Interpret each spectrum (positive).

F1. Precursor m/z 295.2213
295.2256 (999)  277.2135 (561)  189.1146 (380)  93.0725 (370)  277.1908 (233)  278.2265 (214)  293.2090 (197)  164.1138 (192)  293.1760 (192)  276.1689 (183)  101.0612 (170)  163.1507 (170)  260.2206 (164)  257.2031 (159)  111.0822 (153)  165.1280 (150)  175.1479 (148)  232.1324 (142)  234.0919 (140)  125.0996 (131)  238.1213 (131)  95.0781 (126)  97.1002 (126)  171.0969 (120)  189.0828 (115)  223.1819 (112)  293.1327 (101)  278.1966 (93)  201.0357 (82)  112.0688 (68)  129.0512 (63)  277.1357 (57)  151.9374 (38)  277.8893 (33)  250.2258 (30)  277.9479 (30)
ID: Neutral losses: H2O to 277.2135. Fragments with one fitting formula: 97.1002 C7H13+. Formula: undetermined. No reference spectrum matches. Retention 4.3 min.

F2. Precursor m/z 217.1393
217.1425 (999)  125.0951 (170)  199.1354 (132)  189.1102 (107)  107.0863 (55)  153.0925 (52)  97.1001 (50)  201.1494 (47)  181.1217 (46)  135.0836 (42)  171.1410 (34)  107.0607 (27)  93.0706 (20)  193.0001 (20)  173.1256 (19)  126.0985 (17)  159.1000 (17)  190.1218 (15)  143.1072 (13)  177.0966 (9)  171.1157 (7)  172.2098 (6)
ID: Ion C11H21O4+, likely [M+H]+ of C11H20O4; structure open. Confidence 0.84. Retention 4.4 min.
Candidates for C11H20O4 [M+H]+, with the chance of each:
- azelaic acid monoethyl ester, CCOC(=O)CCCCCCCC(=O)O, p=0.34
- Dimethyl azelate, COC(=O)CCCCCCCC(=O)OC, p=0.06
- not listed, p=0.60
Fragment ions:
- 93.0706 C7H9+ (loss of C4H12O4)
- 97.1001 C7H13+ (loss of C4H8O4)
- 107.0863 C8H11+ (loss of C3H10O4)
- 125.0951 C8H13O+ (loss of C3H8O3)
- 143.1072 C8H15O2+ (loss of C3H6O2)
- 153.0925 C9H13O2+ (loss of C2H8O2)
- 181.1217 C11H17O2+ (loss of 2 H2O)
- 199.1354 C11H19O3+ (loss of H2O)
- 217.1425 precursor

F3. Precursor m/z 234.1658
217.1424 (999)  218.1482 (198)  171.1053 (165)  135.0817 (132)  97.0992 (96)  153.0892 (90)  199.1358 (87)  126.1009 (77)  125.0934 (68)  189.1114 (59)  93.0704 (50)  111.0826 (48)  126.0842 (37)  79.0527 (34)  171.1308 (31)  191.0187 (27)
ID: Neutral losses: NH3 to 217.1424. Formula: undetermined. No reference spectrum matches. Retention 4.4 min.

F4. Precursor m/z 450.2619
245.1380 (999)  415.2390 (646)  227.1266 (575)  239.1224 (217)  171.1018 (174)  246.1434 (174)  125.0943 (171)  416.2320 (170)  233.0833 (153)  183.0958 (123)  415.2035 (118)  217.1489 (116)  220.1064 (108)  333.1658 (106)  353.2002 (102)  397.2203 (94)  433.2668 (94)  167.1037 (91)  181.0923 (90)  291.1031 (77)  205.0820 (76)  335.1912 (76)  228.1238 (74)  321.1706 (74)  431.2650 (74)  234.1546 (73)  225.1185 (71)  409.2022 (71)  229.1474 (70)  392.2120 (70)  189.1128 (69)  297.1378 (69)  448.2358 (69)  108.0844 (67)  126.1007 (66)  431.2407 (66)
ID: Tentative composition C21H40NO9+. Retention 4.4 min.
Fragment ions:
- 171.1018 C9H15O3+
- 189.1128 C9H17O4+
- 227.1266 C12H19O4+
- 228.1238 C11H18NO4+
- 233.0833 C13H13O4+
- 245.1380 C12H21O5+
- 321.1706 C18H25O5+ (loss of C3H15NO4)
- 353.2002 C19H29O6+ (loss of C2H11NO3)
- 397.2203 C21H33O7+ (loss of 2 H2O + NH3)
- 416.2320 C20H34NO8+ (loss of CH6O)

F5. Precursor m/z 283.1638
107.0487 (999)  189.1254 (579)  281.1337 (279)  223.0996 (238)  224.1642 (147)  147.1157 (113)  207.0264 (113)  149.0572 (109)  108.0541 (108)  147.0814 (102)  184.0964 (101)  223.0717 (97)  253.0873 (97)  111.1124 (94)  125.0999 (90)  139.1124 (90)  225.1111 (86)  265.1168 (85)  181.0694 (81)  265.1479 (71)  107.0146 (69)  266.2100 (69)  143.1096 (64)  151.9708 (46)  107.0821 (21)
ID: Candidate ion formulas, none certain: C14H23N2O4+ (score 0.33, explains 56%). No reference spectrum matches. Retention 4.5 min.

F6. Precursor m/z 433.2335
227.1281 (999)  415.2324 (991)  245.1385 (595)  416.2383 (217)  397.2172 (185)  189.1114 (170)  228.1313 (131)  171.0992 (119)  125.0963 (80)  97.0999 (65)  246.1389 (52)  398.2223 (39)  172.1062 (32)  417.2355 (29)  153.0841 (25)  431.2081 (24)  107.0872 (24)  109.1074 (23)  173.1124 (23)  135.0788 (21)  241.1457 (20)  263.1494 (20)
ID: Neutral losses: 2 H2O to 397.2172. Fragments with one fitting formula: 97.0999 C7H13+. Formula: undetermined. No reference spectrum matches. Retention 4.5 min.

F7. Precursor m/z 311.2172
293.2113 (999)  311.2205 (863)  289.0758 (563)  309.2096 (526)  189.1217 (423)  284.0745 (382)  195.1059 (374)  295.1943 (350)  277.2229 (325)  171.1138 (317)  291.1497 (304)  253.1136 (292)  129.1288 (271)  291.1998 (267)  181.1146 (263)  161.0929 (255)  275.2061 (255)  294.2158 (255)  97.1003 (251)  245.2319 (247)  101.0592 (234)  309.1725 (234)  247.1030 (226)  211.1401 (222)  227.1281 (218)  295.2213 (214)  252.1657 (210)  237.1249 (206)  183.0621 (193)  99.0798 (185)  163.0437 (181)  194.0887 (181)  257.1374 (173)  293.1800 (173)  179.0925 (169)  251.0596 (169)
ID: Tentative composition C18H31O4+. A better scan would help confirm this. Much of the strong signal is not assigned to this ion. Retention 4.5 min.

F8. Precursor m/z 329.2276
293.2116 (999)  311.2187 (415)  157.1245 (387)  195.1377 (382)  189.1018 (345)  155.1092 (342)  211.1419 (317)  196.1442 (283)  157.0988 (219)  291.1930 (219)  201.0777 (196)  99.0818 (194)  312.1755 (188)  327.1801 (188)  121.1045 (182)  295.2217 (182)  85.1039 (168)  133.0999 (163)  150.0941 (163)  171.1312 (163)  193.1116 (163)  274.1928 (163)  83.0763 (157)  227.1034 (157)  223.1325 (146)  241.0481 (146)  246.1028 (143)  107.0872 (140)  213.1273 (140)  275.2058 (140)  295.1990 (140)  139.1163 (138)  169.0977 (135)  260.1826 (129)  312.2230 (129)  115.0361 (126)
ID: Neutral losses: H2O to 311.2187, 2 H2O to 293.2116. Fragments with one fitting formula: 107.0872 C8H11+. Formula: undetermined. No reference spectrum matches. Retention 4.5 min.

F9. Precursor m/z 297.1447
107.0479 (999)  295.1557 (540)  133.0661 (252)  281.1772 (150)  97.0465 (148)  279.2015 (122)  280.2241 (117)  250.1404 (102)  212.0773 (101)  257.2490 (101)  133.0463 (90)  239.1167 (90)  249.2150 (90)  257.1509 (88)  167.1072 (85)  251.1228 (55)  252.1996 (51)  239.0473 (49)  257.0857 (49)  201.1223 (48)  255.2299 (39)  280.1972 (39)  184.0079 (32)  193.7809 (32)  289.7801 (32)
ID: Tentative composition C19H21O3+. Retention 4.5 min.

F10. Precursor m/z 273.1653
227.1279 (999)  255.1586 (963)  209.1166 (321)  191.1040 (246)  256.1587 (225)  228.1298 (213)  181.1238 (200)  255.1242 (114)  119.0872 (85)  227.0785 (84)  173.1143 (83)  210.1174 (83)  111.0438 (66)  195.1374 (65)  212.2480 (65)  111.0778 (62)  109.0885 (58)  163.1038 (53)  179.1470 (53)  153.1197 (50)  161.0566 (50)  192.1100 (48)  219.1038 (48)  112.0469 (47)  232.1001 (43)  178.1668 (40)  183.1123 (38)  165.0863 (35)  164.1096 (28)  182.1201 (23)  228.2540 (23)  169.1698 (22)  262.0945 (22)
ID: Neutral losses: H2O to 255.1586, C2H6O to 227.1279. Candidate ion formulas, none certain: C14H25O5+ (score 0.78, explains 48%); C12H26NaO5+ (score 0.18, explains 58%). The first would be C14H24O5 as [M+H]+. Assuming C14H25O5+: assigned ions: 255.1586 C14H23O4+, 227.1279 C12H19O4+, 209.1166 C12H17O3+, 195.1374 C12H19O2+, 181.1238 C11H17O2+, 119.0872 C9H11+, 111.0438 C6H7O2+. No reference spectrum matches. Retention 4.5 min.

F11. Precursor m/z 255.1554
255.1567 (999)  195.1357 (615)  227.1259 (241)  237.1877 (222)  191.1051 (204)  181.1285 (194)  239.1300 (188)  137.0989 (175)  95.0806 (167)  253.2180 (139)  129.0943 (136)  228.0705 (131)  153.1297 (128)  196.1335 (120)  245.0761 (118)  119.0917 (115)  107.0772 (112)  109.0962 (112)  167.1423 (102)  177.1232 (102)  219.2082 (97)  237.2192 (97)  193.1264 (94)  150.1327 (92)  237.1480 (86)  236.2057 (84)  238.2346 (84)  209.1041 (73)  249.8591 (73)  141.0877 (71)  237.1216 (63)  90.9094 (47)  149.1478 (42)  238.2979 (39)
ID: Neutral losses: H2O to 237.1480, C2H4 to 227.1259, C2H4O2 to 195.1357. Formula: undetermined. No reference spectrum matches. Retention 4.5 min.

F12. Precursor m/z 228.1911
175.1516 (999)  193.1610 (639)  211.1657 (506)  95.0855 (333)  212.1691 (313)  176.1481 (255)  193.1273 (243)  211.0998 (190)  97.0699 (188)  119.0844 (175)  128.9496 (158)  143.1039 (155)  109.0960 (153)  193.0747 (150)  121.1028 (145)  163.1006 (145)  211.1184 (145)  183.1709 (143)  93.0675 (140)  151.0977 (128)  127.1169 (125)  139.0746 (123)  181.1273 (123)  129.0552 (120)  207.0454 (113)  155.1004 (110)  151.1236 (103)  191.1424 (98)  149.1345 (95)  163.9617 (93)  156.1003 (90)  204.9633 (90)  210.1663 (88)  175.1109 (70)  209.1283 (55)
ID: Neutral losses: NH3 to 211.1657, CH3NO to 183.1709. Fragments with one fitting formula: 149.1345 C11H17+. Formula: undetermined. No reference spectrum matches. Retention 4.6 min.

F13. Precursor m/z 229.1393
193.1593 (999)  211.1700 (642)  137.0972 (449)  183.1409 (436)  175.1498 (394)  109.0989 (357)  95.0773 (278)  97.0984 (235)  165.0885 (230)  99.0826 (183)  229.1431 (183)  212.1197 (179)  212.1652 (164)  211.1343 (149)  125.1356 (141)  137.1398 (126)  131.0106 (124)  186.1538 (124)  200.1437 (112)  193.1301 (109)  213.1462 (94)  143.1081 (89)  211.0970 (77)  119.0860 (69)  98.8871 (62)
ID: Neutral losses: C5H8O4 to 97.0984. Formula: undetermined. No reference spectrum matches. Retention 4.6 min.

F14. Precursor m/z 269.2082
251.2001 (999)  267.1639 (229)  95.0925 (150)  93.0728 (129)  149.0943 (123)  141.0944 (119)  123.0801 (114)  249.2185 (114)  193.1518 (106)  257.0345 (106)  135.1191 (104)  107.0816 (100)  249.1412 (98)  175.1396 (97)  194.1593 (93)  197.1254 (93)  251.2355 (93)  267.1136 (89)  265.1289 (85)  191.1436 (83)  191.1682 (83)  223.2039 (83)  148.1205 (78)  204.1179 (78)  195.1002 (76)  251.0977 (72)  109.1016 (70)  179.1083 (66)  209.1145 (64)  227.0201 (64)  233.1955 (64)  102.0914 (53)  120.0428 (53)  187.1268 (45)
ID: Neutral losses: H2O to 251.2001. Candidate ion formulas, none certain: C16H29O3+ (score 0.59, explains 22%). The first would be C16H28O3 as [M+H]+. Assuming C16H29O3+: fragments: 251.2001 C16H27O2+, 223.2039 C15H27O+, 191.1436 C13H19O+, 123.0801 C8H11O+, 109.1016 C8H13+. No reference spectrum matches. Retention 4.7 min.

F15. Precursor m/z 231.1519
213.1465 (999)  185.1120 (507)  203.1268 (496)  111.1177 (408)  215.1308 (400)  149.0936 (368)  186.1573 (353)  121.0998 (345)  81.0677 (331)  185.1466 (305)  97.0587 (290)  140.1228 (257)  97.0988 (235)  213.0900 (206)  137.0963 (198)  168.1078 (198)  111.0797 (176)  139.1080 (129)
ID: Neutral losses: C2H6O to 185.1120. Fragments with one fitting formula: 111.1177 C8H15+. Formula: undetermined. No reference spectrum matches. Retention 4.8 min.

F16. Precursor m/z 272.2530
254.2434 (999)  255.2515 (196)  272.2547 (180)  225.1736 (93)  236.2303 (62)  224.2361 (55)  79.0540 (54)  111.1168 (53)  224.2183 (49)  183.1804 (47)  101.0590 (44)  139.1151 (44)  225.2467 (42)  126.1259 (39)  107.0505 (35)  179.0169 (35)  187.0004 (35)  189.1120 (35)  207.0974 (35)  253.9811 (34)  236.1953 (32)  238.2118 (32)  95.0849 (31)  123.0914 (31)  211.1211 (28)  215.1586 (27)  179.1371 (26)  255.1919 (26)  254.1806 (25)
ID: Neutral losses: H2O to 254.2434. Formula: undetermined. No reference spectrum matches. Retention 5.0 min.

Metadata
Organism: Mus musculus
Mass spectrometer: maXis
Preparation in this study: Mouse samples and SA113 culture extracts (EtOAc/CHCl3 or MeOH) analysed by LC-MS on a maXis qTOF instrument.
Group: G1
Dataset: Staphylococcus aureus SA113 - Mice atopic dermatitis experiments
